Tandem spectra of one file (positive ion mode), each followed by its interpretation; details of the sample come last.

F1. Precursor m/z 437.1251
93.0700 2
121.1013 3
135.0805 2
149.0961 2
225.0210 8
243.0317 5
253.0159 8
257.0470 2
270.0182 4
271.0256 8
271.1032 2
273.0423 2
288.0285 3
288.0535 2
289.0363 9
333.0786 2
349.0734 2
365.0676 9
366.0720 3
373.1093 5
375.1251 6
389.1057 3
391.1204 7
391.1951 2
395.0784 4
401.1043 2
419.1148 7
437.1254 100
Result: Mass differences fit H2O to 419.1148, C3H6 to 395.0784, CH2O2 to 391.1204, CH2O2 + H2O to 373.1093. Formula candidates: C25H17N4O4+ (score 0.58, explains 92%). The first would be C25H16N4O4 as [M+H]+. If C25H17N4O4+: fragments: 419.1148 C25H15N4O3+, 401.1043 C25H13N4O2+, 391.1204 C24H15N4O2+, 375.1251 C24H15N4O+, 373.1093 C24H13N4O+. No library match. Retention 187 s.

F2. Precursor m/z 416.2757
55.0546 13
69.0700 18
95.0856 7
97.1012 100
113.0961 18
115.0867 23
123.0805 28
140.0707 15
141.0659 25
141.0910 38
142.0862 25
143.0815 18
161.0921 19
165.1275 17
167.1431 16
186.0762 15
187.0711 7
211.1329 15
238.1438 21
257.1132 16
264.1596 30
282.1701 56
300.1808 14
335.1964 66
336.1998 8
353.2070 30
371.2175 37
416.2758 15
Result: Mass differences fit C2H7N to 371.2175. Formula candidates: C20H38N3O6+ (score 0.53, explains 95%). The first would be C20H37N3O6 as [M+H]+. If C20H38N3O6+: fragments: 371.2175 C18H31N2O6+, 353.2070 C18H29N2O5+, 335.1964 C18H27N2O4+, 300.1808 C15H26NO5+, 282.1701 C15H24NO4+, 257.1132 C11H17N2O5+, 238.1438 C13H20NO3+, 211.1329 C12H19O3+, 187.0711 C7H11N2O4+, 186.0762 C8H12NO4+, 167.1431 C11H19O+, 165.1275 C11H17O+, 161.0921 C6H13N2O3+, 143.0815 C6H11N2O2+, 142.0862 C7H12NO2+, 141.0910 C8H13O2+, 141.0659 C6H9N2O2+, 140.0707 C7H10NO2+, 123.0805 C8H11O+, 115.0867 C5H11N2O+, 113.0961 C7H13O+, 97.1012 C7H13+, 95.0856 C7H11+, 69.0700 C5H9+, 55.0546 C4H7+. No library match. Retention 189 s.

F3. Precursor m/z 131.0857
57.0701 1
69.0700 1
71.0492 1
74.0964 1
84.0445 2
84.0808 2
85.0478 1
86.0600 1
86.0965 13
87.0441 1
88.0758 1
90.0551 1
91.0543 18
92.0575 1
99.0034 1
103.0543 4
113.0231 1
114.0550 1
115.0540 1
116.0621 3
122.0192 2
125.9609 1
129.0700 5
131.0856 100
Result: Mass differences fit C2H4 to 103.0543. By mass alone: 129.0700 C10H9+, 103.0543 C8H7+, 91.0543 C7H7+. No formula scored well. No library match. Retention 190 s.

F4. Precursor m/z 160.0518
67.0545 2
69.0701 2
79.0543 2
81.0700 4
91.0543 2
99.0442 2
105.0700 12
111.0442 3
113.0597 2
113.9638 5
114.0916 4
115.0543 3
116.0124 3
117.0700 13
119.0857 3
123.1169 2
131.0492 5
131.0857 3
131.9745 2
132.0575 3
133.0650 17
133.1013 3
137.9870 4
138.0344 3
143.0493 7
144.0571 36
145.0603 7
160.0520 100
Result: By mass alone: 115.0543 C9H7+, 91.0543 C7H7+, 81.0700 C6H9+, 79.0543 C6H7+, 69.0701 C5H9+, 67.0545 C5H7+. No formula scored well. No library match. Retention 191 s.

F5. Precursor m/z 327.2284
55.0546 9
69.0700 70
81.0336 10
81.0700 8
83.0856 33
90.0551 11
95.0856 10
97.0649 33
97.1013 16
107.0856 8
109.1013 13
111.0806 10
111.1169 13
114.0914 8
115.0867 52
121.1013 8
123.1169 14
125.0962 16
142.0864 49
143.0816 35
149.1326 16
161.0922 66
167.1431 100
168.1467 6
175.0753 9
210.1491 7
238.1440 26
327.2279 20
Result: Best ion formula, uncertain: C17H31N2O4+. Retention 192 s.
Peaks: 55.0546 = C4H7+; 69.0700 = C5H9+; 81.0336 = C5H5O+; 81.0700 = C6H9+; 83.0856 = C6H11+; 90.0551 = C3H8NO2+; 95.0856 = C7H11+; 97.0649 = C6H9O+; 97.1013 = C7H13+; 107.0856 = C8H11+; 109.1013 = C8H13+; 111.0806 = C7H11O+; 111.1169 = C8H15+; 114.0914 = C6H12NO+; 115.0867 = C5H11N2O+; 121.1013 = C9H13+; 123.1169 = C9H15+; 125.0962 = C8H13O+; 142.0864 = C7H12NO2+; 143.0816 = C6H11N2O2+; 149.1326 = C11H17+; 161.0922 = C6H13N2O3+; 167.1431 = C11H19O+; 175.0753 = C11H11O2+; 210.1491 = C12H20NO2+; 238.1440 = C13H20NO3+; 327.2279 = precursor

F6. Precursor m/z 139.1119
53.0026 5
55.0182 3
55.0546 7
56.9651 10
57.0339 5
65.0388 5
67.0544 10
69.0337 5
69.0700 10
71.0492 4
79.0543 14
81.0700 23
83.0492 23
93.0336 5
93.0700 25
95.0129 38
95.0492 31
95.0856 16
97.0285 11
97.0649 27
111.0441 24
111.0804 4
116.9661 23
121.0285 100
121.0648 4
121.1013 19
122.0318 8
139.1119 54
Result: The ion is C9H15O+. Retention 192 s.

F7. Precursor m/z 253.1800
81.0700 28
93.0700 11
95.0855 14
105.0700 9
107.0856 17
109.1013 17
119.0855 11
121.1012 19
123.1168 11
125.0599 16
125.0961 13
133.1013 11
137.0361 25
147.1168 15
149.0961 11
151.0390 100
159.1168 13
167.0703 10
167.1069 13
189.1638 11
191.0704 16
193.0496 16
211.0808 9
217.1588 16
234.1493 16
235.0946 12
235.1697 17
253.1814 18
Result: Ion C15H25O3+, likely [M+H]+ of C15H24O3; structure open. A better scan would help confirm this. Retention 193 s.
Peaks: 81.0700 = C6H9+; 93.0700 = C7H9+; 95.0855 = C7H11+; 105.0700 = C8H9+; 107.0856 = C8H11+; 109.1013 = C8H13+; 119.0855 = C9H11+; 121.1012 = C9H13+; 123.1168 = C9H15+; 125.0599 = C7H9O2+; 125.0961 = C8H13O+; 133.1013 = C10H13+; 147.1168 = C11H15+; 149.0961 = C10H13O+; 159.1168 = C12H15+; 167.0703 = C9H11O3+; 167.1069 = C10H15O2+; 189.1638 = C14H21+; 217.1588 = C15H21O+; 235.1697 = C15H23O2+; 253.1814 = precursor

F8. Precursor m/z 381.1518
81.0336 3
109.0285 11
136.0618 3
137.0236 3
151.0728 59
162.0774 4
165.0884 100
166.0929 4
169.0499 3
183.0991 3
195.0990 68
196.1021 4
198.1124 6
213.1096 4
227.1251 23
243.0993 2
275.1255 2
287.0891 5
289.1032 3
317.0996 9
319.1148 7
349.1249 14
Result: Best ion formula, uncertain: C17H26NaO8+. This ion alone may not settle the call. Retention 194 s.
Peaks: 109.0285 = C6H5O2+; 151.0728 = C7H12NaO2+; 165.0884 = C8H14NaO2+; 195.0990 = C9H16NaO3+; 227.1251 = C10H20NaO4+; 319.1148 = C15H20NaO6+; 349.1249 = C16H22NaO7+

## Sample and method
Source: Alternaria
Acquired on: Q Exactive
Sample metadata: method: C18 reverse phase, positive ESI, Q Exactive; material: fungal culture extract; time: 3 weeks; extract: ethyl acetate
Study: Chemical and Genetic Fungal Diversity
